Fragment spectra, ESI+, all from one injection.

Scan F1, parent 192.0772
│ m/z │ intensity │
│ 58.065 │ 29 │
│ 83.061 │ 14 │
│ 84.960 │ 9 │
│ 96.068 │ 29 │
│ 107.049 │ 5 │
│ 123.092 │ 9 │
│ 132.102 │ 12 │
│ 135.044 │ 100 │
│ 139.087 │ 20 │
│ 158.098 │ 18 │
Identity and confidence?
Ion C9H10N3O2+, likely [M+H]+ of C9H9N3O2; structure open. Retention time: 9.7 min.

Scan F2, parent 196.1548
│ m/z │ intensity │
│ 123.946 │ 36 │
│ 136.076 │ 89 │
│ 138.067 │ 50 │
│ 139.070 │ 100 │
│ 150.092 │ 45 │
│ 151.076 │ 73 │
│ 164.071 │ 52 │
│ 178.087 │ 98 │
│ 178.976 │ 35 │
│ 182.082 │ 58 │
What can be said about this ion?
The ion is C8H22NO4+. A better scan would help confirm this. Retention time: 9.6 min.

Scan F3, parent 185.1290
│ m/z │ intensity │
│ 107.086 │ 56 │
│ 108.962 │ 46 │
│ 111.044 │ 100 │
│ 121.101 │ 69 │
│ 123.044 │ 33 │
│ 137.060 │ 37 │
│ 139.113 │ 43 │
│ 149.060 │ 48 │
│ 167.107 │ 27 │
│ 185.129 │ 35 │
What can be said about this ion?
Tentative composition C9H17N2O2+. A better scan would help confirm this. Retention time: 9.6 min.

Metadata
MS platform: Q Exactive
Preparation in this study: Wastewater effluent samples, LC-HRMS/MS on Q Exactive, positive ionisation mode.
Method: positive mode LC-MS/MS Q Exactive
Material: wastewater effluent
Dataset: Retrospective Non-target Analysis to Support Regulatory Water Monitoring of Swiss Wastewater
